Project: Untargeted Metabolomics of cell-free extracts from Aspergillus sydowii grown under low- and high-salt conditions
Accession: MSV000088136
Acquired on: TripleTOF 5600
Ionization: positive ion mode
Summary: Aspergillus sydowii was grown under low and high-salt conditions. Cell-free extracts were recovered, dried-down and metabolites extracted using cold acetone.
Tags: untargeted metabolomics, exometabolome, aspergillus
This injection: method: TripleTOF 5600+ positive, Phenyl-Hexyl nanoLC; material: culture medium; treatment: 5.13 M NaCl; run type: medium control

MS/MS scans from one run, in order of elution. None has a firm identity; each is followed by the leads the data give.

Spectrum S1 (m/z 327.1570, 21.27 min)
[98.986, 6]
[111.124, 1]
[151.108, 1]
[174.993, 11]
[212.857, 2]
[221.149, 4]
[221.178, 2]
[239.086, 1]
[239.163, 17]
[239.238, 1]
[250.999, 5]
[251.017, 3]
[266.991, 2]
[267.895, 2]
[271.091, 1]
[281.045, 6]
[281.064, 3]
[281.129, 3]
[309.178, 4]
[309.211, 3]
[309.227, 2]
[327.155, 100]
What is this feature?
Ion formula probably C18H24NaO4+. This ion alone may not settle the call.

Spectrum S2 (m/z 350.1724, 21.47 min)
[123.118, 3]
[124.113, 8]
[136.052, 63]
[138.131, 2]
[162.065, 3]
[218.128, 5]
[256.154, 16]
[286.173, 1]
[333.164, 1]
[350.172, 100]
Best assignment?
Candidate ion formulas, none certain: C17H24N3O5+ 0.20. Low-mass fragments fit 124.113 C8H14N+, 123.118 C9H15+.

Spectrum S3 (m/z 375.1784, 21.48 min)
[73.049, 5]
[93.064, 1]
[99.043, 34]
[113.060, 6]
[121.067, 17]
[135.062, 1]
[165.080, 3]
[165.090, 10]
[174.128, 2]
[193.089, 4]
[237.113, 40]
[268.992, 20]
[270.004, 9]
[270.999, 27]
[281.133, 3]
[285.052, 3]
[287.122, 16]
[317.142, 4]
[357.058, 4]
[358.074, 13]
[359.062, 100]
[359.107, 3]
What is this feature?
Ion formula probably C21H27O6+. This ion alone may not settle the call. Some main peaks are unassigned, so the spectrum may be mixed.

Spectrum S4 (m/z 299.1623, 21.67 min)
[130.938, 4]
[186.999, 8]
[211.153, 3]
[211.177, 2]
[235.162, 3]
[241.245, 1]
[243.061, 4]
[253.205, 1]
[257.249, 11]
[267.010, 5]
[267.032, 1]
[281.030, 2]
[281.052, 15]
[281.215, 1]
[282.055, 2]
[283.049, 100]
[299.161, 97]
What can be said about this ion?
Composition C17H24NaO3+; not identified further. This ion alone may not settle the call. Some main peaks are unassigned, so the spectrum may be mixed.

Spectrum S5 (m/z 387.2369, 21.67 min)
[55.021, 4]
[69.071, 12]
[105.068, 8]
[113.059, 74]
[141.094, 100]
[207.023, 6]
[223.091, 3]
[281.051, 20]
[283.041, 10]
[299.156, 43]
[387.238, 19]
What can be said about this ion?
Ion formula probably C20H35O7+. This ion alone may not settle the call. Some main peaks are unassigned, so the spectrum may be mixed.

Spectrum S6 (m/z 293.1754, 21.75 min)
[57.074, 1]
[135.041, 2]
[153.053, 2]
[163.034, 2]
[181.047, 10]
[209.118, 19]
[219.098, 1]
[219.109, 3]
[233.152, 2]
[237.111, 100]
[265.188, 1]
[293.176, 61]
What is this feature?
Likely formula C17H24O4 ([M+H]+, ion C17H25O4+). (p = 0.81).
Peak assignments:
  293.176 = C17H25O4+ precursor
  237.111 = C13H17O4+ (C4H8 lost)
  209.118 = C12H17O3+ (C5H8O lost)

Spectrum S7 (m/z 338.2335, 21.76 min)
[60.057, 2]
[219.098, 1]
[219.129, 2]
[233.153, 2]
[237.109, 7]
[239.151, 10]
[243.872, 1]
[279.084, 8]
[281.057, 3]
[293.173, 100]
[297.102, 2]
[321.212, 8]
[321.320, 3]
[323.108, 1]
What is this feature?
Candidate ion formulas, none certain: C19H32NO4+ 0.47.

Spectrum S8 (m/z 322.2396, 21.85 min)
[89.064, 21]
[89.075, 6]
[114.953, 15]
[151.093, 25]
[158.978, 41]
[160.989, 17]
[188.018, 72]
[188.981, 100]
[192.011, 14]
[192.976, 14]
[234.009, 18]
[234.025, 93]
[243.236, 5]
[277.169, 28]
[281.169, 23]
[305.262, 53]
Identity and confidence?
Ion formula probably C19H32NO3+. This scan alone may not settle the call. Some main peaks are unassigned, so the spectrum may be mixed.

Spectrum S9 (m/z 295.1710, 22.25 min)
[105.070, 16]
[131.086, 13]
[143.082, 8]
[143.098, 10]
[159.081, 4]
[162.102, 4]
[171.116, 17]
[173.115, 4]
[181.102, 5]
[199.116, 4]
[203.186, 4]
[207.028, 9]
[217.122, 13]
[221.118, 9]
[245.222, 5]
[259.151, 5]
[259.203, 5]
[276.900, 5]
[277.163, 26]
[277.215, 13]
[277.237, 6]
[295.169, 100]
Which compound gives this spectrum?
Ion formula probably C20H23O2+.

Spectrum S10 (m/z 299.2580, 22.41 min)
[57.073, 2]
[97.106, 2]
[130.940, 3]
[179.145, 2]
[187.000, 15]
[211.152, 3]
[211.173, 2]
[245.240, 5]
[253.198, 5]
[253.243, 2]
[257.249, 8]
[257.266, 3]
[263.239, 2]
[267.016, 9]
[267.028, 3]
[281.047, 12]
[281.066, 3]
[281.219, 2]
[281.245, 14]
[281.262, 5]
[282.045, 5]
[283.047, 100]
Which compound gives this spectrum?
Ion formula probably C18H35O3+. This scan alone may not settle the call. Some main peaks are unassigned, so the spectrum may be mixed.

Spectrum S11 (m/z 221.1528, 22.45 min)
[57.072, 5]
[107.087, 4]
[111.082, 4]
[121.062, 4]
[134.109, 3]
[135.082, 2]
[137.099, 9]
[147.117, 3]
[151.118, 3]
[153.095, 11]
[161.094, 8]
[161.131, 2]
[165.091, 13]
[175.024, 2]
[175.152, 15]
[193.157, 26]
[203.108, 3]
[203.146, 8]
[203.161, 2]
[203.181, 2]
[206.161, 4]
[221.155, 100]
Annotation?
Ion formula probably C14H21O2+. This scan alone may not settle the call.

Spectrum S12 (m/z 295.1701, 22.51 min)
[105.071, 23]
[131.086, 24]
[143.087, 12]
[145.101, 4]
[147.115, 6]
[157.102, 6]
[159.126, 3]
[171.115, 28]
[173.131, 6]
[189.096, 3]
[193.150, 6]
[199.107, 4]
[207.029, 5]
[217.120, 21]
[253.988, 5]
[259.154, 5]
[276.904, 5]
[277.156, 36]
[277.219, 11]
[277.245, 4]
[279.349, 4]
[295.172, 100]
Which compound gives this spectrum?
Ion formula probably C20H23O2+. This scan alone may not settle the call.

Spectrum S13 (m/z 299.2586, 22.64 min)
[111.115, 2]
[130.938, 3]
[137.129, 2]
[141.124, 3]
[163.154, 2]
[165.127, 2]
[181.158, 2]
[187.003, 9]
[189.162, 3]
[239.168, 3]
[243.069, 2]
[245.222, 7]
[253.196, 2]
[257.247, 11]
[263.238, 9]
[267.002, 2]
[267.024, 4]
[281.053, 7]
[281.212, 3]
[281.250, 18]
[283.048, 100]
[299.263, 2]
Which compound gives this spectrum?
Ion formula probably C18H35O3+. Some main peaks are unassigned, so the spectrum may be mixed.

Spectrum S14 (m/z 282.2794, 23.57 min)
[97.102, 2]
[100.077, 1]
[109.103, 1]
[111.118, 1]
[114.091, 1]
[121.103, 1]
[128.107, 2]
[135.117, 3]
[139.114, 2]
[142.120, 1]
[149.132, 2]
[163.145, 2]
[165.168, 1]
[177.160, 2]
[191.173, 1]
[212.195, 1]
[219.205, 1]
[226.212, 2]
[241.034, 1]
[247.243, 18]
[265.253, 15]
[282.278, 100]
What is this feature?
Probably FA 18:1 amide, C18H35NO, as [M+H]+. (p = 0.75).
Peak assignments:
  282.278 = C18H36NO+ precursor
  265.253 = C18H33O+ (NH3 lost)
  247.243 = C18H31+ (H2O + NH3 lost)
  149.132 = C11H17+ (C7H19NO lost)
  135.117 = C10H15+ (C8H21NO lost)
  128.107 = C7H14NO+ (C11H22 lost)
  114.091 = C6H12NO+ (C12H24 lost)
  111.118 = C8H15+ (C10H21NO lost)
  109.103 = C8H13+ (C10H23NO lost)
  100.077 = C5H10NO+ (C13H26 lost)
  97.102 = C7H13+ (C11H23NO lost)

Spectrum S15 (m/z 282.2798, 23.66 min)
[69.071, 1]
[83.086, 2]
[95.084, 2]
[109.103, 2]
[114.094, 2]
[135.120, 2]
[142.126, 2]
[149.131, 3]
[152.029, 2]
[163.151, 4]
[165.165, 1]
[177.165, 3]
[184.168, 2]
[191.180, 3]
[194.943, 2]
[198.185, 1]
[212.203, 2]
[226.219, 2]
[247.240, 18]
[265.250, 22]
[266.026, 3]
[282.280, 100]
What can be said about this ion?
Likely formula C18H35NO ([M+H]+, ion C18H36NO+).

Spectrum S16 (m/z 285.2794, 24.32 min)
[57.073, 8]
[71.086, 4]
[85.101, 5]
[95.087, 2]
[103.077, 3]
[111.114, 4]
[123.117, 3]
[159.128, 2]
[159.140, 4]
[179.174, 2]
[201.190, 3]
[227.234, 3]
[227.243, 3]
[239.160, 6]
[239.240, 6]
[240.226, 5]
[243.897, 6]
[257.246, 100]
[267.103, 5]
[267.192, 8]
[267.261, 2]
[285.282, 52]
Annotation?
[M+H]+ of C18H36O2; a weak lead is ethyl hexadecanoate, CCCCCCCCCCCCCCCC(=O)OCC or something close to it. (p = 0.58).
Structure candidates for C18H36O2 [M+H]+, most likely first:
  58% ethyl hexadecanoate, CCCCCCCCCCCCCCCC(=O)OCC
  42% not listed
Peak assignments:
  285.282 = C18H37O2+ precursor
  257.246 = C16H33O2+ (C2H4 lost)
  239.240 = C16H31O+ (C2H6O lost)
  85.101 = C6H13+

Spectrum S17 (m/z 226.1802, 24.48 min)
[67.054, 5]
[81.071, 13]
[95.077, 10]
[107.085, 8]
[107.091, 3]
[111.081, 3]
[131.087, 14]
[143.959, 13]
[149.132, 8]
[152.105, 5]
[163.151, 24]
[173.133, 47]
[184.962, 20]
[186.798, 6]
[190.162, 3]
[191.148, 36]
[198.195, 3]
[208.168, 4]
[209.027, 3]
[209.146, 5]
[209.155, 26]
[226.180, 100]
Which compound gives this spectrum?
Composition C13H24NO2+; not identified further. This scan alone may not settle the call. (p = 0.91).
Peak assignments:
  226.180 = C13H24NO2+ precursor
  209.155 = C13H21O2+ (NH3 lost)
  173.133 = C13H17+ (2 H2O + NH3 lost)
  149.132 = C11H17+ (C2H7NO2 lost)
  131.087 = C10H11+ (C3H13NO2 lost)
  111.081 = C7H11O+ (C6H13NO lost)
  107.085 = C8H11+ (C5H13NO2 lost)
  81.071 = C6H9+ (C7H15NO2 lost)
  67.054 = C5H7+ (C8H17NO2 lost)

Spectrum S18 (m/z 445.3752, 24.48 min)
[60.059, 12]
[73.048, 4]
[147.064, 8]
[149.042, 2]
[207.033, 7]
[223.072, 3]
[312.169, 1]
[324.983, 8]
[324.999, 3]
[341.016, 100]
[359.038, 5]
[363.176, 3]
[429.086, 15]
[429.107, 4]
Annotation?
Likely siloxane background ion. (p = 0.95)

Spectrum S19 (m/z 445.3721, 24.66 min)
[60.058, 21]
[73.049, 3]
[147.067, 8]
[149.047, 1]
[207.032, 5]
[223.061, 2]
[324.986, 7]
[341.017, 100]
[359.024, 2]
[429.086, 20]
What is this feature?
Likely siloxane background ion. (p = 0.95)

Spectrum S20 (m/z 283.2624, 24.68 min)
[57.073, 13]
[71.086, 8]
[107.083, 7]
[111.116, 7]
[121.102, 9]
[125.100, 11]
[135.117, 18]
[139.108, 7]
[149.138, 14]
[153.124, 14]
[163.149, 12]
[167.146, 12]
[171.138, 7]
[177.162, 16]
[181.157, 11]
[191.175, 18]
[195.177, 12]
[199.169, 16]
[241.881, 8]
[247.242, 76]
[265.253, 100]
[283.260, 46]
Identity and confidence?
Ion formula probably C18H35O2+. This scan alone may not settle the call. (p = 0.84).
Peak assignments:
  265.253 = C18H33O+ (H2O lost)
  247.242 = C18H31+ (2 H2O lost)
  199.169 = C12H23O2+ (C6H12 lost)
  171.138 = C10H19O2+ (C8H16 lost)
  135.117 = C10H15+ (C8H20O2 lost)
  121.102 = C9H13+ (C9H22O2 lost)
  111.116 = C8H15+ (C10H20O2 lost)
  71.086 = C5H11+

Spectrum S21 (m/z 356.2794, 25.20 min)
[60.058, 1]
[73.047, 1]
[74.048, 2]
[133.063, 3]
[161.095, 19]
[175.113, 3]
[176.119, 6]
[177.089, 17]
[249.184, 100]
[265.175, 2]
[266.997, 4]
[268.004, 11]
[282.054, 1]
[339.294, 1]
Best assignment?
Ion formula probably C20H38NO4+. This scan alone may not settle the call. Some main peaks are unassigned, so the spectrum may be mixed.

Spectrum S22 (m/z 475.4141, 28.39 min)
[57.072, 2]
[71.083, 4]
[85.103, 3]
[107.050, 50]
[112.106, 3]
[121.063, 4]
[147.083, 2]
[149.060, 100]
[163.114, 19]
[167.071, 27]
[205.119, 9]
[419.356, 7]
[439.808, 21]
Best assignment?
[M+H]+ of C31H54O3; a weak lead is octadecyl 3-(3-tert-butyl-4-hydroxyphenyl)propanoate, CCCCCCCCCCCCCCCCCCOC(=O)CCc1ccc(O)c(C(C)(C)C)c1 or something close to it. Likely class: Fatty Acyls. (p = 0.52).
Structure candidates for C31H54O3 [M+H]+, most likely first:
  43% octadecyl 3-(3-tert-butyl-4-hydroxyphenyl)propanoate, CCCCCCCCCCCCCCCCCCOC(=O)CCc1ccc(O)c(C(C)(C)C)c1
  4% tetradecyl 3-(3,5-ditert-butyl-4-hydroxyphenyl)propanoate, CCCCCCCCCCCCCCOC(=O)CCc1cc(C(C)(C)C)c(O)c(C(C)(C)C)c1
  53% not listed
Peak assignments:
  419.356 = C27H47O3+ (C4H8 lost)
  167.071 = C9H11O3+
  163.114 = C11H15O+
  149.060 = C9H9O2+
  107.050 = C7H7O+
